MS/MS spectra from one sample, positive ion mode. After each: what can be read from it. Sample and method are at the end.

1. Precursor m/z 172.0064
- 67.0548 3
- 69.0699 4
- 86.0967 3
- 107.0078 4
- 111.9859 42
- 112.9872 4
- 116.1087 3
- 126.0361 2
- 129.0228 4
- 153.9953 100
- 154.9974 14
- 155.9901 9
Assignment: Tentative composition C6H6NO3S+. This ion alone may not settle the call. Estimated probability 0.64. Retention 493 s.
Peak assignments: 111.9859 C4H2NOS+ (C2H4O2 lost) | 153.9953 C6H4NO2S+ (H2O lost)

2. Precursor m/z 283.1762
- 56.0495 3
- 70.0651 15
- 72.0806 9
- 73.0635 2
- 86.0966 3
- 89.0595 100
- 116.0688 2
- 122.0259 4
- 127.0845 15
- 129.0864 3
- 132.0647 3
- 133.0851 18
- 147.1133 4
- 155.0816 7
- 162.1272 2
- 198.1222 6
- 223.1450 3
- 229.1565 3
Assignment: By mass alone: 89.0595 C4H9O2+, 72.0806 C4H10N+, 70.0651 C4H8N+. Retention 464 s.

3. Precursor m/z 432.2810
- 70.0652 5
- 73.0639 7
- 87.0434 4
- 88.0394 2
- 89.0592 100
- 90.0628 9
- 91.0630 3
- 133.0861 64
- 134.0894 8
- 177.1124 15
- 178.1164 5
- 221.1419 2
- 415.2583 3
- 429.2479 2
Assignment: [M+NH4]+ of C18H38O10, probably Nonaethylene glycol, OCCOCCOCCOCCOCCOCCOCCOCCOCCO. Likely class: Organooxygen compounds. Estimated probability 0.85. Retention 521 s.
Peak assignments: 73.0639 C4H9O+ | 89.0592 C4H9O2+ from *CCOCCO | 133.0861 C6H13O3+ from *CCOCCOCCO | 177.1124 C8H17O4+ from *CCOCCOCCOCCO
Chance of each structure for C18H38O10 [M+NH4]+: Nonaethylene glycol, OCCOCCOCCOCCOCCOCCOCCOCCOCCO (0.85) | none of these (0.15)

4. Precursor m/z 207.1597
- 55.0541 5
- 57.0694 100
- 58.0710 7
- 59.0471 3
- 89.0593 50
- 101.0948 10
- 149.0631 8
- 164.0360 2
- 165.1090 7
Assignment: [M+H]+ of C10H22O4, probably Triethylene glycol monobutyl ether, CCCCOCCOCCOCCO. Likely class: Organooxygen compounds. Estimated probability 0.75. Retention 654 s.
Peak assignments: 55.0541 C4H7+ | 57.0694 C4H9+ from *CCCC | 89.0593 C4H9O2+ from *CCOCCO
Chance of each structure for C10H22O4 [M+H]+: Triethylene glycol monobutyl ether, CCCCOCCOCCOCCO (0.75) | none of these (0.25)

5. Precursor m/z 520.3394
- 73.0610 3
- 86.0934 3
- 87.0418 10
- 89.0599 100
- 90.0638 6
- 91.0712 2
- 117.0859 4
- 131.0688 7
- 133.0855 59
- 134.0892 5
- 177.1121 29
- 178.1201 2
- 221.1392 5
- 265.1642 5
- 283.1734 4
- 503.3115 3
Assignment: By mass alone: 89.0599 C4H9O2+. Candidate ion formulas, none certain: C28H46N3O6+ (score 0.50, explains 76%). Retention 549 s.

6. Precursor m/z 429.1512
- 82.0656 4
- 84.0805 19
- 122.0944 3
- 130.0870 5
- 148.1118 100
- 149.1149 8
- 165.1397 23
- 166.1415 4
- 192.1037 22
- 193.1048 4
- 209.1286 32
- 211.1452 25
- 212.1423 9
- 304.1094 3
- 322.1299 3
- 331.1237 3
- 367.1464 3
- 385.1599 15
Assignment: Precursor loses CO2 to 385.1599. By mass alone: 148.1118 C10H14N+, 84.0805 C5H10N+. Retention 422 s.

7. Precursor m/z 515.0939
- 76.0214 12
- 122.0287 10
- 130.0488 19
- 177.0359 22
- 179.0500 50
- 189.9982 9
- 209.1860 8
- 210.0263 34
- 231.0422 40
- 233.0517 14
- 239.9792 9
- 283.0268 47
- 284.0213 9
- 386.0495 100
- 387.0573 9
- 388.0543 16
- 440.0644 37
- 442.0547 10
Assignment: Reads as metal adduct ion. Estimated probability 0.53. Retention 448 s.

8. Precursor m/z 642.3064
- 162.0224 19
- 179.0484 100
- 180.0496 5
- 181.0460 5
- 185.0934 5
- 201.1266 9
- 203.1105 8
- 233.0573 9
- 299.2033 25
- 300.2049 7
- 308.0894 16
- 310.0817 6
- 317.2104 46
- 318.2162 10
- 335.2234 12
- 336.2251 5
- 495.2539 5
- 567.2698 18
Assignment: Likely formula C30H47N3O10S ([M+H]+, ion C30H48N3O10S+). Likely class: Carboxylic acids and derivatives. Estimated probability 0.84. Retention 726 s.
Peak assignments: 162.0224 C5H8NO3S+ | 181.0460 C4H9N2O6+ | 201.1266 C14H17O+ | 203.1105 C10H19O2S+ | 299.2033 C17H31O2S+ | 308.0894 C10H18N3O6S+ | 310.0817 C16H12N3O4+ | 317.2104 C20H29O3+ | 335.2234 C17H35O4S+ | 567.2698 C28H43N2O8S+ (C2H5NO2 lost)
Chance of each structure for C30H47N3O10S [M+H]+: prostaglandin A2-S-(R)-glutathione, CCCCCC(O)C=CC1C(SCC(NC(=O)CCC(N)C(=O)O)C(=O)NCC(=O)O)CC(=O)C1CC=CCCCC(=O)O (0.14) | prostaglandin J2-S-(S)-glutathione, CCCCCC(O)C=CC1C(=O)CC(SCC(NC(=O)CCC(N)C(=O)O)C(=O)NCC(=O)O)C1CC=CCCCC(=O)O (0.10) | CCCCCC(=O)CC(SCC(NC(=O)CCC(N)C(=O)O)C(=O)NCC(=O)O)C1C(=O)CCC1CC=CCCCC(=O)O (in silico) (0.03) | none of these (0.73)

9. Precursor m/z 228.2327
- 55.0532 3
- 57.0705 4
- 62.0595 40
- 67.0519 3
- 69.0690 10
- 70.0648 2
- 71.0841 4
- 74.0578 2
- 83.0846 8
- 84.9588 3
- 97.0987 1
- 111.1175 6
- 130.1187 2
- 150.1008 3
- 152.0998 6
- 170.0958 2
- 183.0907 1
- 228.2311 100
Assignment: Likely formula C14H29NO ([M+H]+, ion C14H30NO+). A better scan would help confirm this. Estimated probability 0.73. Retention 611 s.
Peak assignments: 55.0532 C4H7+ | 57.0705 C4H9+ | 62.0595 C2H8NO+ | 69.0690 C5H9+ | 83.0846 C6H11+ | 111.1175 C8H15+ | 228.2311 precursor

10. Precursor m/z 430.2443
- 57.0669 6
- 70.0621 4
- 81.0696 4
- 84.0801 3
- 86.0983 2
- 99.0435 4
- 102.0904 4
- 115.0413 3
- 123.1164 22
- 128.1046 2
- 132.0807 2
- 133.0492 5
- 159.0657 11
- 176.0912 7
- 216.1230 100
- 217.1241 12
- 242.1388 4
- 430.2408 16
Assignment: [M+H]+ of C21H35NO8, probably COC(=O)CCC(=O)OCCN1C(C)(C)CC(OC(=O)CCC(=O)OC)CC1(C)C. Likely class: Carboxylic acids and derivatives. Estimated probability 0.77. Retention 598 s.
Peak assignments: 102.0904 C5H12NO+ | 123.1164 C9H15+ | 133.0492 C5H9O4+ from *OC(=O)CCC(=O)OC | 159.0657 C7H11O4+ from *CCOC(=O)CCC(=O)OC | 176.0912 C7H14NO4+ | 216.1230 C10H18NO4+ | 242.1388 C12H20NO4+ | 430.2408 precursor
Chance of each structure for C21H35NO8 [M+H]+: COC(=O)CCC(=O)OCCN1C(C)(C)CC(OC(=O)CCC(=O)OC)CC1(C)C (0.77) | none of these (0.23)

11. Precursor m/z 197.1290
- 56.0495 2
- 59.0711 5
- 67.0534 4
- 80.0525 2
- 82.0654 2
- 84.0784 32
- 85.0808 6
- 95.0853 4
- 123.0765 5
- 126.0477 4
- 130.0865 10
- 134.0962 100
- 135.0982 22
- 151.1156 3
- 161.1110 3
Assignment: Tentative composition C10H17N2O2+. The call may need more than this one scan. Estimated probability 0.72. Retention 437 s.
Peak assignments: 67.0534 C5H7+ | 130.0865 C6H12NO2+ (C4H5N lost) | 134.0962 C9H12N+ (CH5NO2 lost)
Chance of each structure for C10H16N2O2 [M+H]+: alpha-Amino-1H-pyrrole-1-hexanoic acid, NC(CCCCn1cccc1)C(=O)O (0.44) | none of these (0.56)

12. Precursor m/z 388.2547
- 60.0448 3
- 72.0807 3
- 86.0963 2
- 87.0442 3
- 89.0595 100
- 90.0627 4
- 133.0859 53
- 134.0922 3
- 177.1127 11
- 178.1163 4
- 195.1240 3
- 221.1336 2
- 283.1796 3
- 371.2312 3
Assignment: [M+NH4]+ of C16H34O9, probably Octaethylene glycol, OCCOCCOCCOCCOCCOCCOCCOCCO. Likely class: Organooxygen compounds. Estimated probability 0.87. Retention 504 s.
Peak assignments: 89.0595 C4H9O2+ from *CCOCCO | 133.0859 C6H13O3+ from *CCOCCOCCO | 177.1127 C8H17O4+ from *CCOCCOCCOCCO
Chance of each structure for C16H34O9 [M+NH4]+: Octaethylene glycol, OCCOCCOCCOCCOCCOCCOCCOCCO (0.87) | none of these (0.13)

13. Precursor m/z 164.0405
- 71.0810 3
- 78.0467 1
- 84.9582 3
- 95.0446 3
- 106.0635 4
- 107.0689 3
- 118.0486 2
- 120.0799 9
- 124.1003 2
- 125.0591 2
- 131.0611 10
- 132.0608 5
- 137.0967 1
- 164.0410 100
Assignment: Not annotated. Retention 588 s.

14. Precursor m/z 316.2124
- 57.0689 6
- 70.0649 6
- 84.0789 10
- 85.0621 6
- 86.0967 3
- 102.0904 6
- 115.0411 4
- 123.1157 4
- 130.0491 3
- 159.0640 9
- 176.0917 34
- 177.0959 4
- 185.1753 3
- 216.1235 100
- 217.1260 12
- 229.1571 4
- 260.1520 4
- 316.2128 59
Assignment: [M+H]+ of C16H29NO5; best candidate, uncertain: COC(=O)CCC(=O)OCCN1C(C)(C)CC(O)CC1(C)C. Estimated probability 0.62. Retention 459 s.
Peak assignments: 57.0689 C4H9+ | 70.0649 C4H8N+ | 102.0904 C5H12NO+ | 123.1157 C9H15+ | 159.0640 C7H11O4+ | 176.0917 C7H14NO4+ | 216.1235 C10H18NO4+ | 316.2128 precursor
Chance of each structure for C16H29NO5 [M+H]+: COC(=O)CCC(=O)OCCN1C(C)(C)CC(O)CC1(C)C (0.62) | C=C(CC(=O)OC)OOCCN1C(C)(C)CC(O)CC1(C)C (0.06) | COC(=O)CCC(=O)OCCN1C(C)(C)CCC(O)C1(C)C (0.03) | none of these (0.29)

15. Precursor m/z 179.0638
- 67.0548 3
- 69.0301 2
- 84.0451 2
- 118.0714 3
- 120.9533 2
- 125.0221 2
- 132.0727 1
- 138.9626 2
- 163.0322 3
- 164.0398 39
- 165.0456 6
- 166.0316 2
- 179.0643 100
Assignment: Candidate ion formulas, none certain: C9H11N2S+ (score 0.62, explains 40%). If right, neutral C9H10N2S, [M+H]+. If C9H11N2S+: assigned ions: 163.0322 C8H7N2S+, 67.0548 C5H7+. Retention 511 s.

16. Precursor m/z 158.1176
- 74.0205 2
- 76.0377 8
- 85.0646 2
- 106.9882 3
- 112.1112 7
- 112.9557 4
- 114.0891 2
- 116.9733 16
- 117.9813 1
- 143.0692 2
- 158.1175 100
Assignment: Likely formula C8H15NO2 ([M+H]+, ion C8H16NO2+). Retention 451 s.

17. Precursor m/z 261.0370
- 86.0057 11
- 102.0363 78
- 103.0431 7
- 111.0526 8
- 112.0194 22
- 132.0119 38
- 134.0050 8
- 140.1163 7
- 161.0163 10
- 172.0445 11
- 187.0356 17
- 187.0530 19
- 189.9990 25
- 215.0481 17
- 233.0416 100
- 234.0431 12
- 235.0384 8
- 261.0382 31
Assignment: Tentative composition C9H13N2O3S2+. Likely class: Carboxylic acids and derivatives. Estimated probability 0.72. Retention 546 s.
Peak assignments: 86.0057 C3H4NS+ | 102.0363 C4H8NS+ | 132.0119 C4H6NO2S+ | 134.0050 C7H4NS+ | 161.0163 C8H5N2S+ | 187.0356 C7H11N2S2+ (C2H2O3 lost) | 187.0530 C7H11N2O2S+ (C2H2OS lost) | 189.9990 C6H8NO2S2+ (C3H5NO lost) | 215.0481 C8H11N2O3S+ (CH2S lost) | 233.0416 C8H13N2O2S2+ (CO lost) | 261.0382 precursor

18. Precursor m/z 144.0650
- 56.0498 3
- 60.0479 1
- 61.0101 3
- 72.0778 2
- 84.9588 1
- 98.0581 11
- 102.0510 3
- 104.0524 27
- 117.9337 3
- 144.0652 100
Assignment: Precursor loses CH2O2 to 98.0581. By mass alone: 56.0498 C3H6N+. Retention 453 s.

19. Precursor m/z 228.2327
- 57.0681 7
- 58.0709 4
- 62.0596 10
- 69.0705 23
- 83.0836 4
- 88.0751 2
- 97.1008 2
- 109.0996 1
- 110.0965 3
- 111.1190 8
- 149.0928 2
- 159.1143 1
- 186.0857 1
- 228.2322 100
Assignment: Likely formula C14H29NO ([M+H]+, ion C14H30NO+). A better scan would help confirm this. Estimated probability 0.82. Retention 648 s.
Peak assignments: 62.0596 C2H8NO+ | 69.0705 C5H9+ | 88.0751 C4H10NO+ | 97.1008 C7H13+ | 110.0965 C7H12N+ | 228.2322 precursor
Chance of each structure for C14H29NO [M+H]+: 2-(cyclododecylamino)ethanol, OCCNC1CCCCCCCCCCC1 (0.06) | 2-(dodec-1-enylamino)ethanol, CCCCCCCCCCC=CNCCO (0.06) | none of these (0.88)

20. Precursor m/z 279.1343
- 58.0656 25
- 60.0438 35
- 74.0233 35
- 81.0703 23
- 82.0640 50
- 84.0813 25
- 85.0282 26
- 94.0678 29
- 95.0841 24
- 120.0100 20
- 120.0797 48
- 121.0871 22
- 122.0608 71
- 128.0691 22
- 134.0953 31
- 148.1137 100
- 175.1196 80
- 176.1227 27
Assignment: By mass alone: 120.0797 C8H10N+, 85.0282 C4H5O2+, 84.0813 C5H10N+, 81.0703 C6H9+, 74.0233 C2H4NO2+, 60.0438 C2H6NO+, 58.0656 C3H8N+. Retention 526 s.

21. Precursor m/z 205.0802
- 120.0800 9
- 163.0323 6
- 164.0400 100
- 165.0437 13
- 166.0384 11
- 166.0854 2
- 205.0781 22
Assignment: Likely formula C11H12N2S ([M+H]+, ion C11H13N2S+). Estimated probability 0.76. Retention 585 s.
Peak assignments: 120.0800 C8H10N+ (C3H3NS lost) | 163.0323 C8H7N2S+ (C3H6 lost) | 164.0400 C8H8N2S+• | 205.0781 precursor
Chance of each structure for C11H12N2S [M+H]+: 1-methyl-2-prop-2-enylsulfanylbenzimidazole, C=CCSc1nc2ccccc2n1C (0.21) | none of these (0.79)

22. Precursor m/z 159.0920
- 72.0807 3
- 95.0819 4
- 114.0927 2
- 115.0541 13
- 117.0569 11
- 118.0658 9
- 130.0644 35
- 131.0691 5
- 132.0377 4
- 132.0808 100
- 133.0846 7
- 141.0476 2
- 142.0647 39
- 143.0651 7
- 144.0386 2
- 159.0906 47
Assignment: Likely formula C10H10N2 ([M+H]+, ion C10H11N2+). Estimated probability 0.80. Retention 434 s.
Peak assignments: 115.0541 C9H7+ (CH4N2 lost) | 117.0569 C8H7N+• | 118.0658 C8H8N+ (C2H3N lost) | 130.0644 C9H8N+ (CH3N lost) | 132.0808 C9H10N+ (HCN lost) | 142.0647 C10H8N+ (NH3 lost) | 159.0906 precursor
Chance of each structure for C10H10N2 [M+H]+: 1,2,3,4-tetrahydropyrrolo[2,3-b]indole, c1ccc2c3c([nH]c2c1)NCC3 (0.15) | none of these (0.85)

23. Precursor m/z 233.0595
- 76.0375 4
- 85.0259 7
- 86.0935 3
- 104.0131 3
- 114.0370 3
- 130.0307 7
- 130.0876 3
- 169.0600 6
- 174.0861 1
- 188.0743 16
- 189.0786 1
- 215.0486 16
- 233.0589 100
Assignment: Tentative composition C8H13N2O4S+. The call may need more than this one scan. Retention 420 s.

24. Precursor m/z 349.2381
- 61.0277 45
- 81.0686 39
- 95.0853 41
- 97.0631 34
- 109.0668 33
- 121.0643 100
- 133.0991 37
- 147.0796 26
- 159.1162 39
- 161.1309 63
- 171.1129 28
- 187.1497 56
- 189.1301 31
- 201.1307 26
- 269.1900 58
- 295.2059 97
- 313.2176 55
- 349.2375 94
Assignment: The ion is C21H33O4+. Retention 734 s.

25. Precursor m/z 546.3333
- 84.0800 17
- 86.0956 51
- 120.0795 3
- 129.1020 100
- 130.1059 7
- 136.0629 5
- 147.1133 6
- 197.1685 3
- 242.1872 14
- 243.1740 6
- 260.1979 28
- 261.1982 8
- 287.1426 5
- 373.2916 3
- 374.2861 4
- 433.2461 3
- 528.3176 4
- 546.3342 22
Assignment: By mass alone: 86.0956 C5H12N+, 84.0800 C5H10N+. Retention 641 s.

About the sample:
Source: Homo sapiens
Mass spectrometer: 6545 Q-TOF LC/MS
This injection: material: lung cancer cell lysate; strain: A549
Project: Metabolomics Workbench ST001610 - GNPS Control (DMSO 0.1%; v/v) and 10 uM DRB18 treated A549 lung cancer cells in vitro for 48 hours
Tags: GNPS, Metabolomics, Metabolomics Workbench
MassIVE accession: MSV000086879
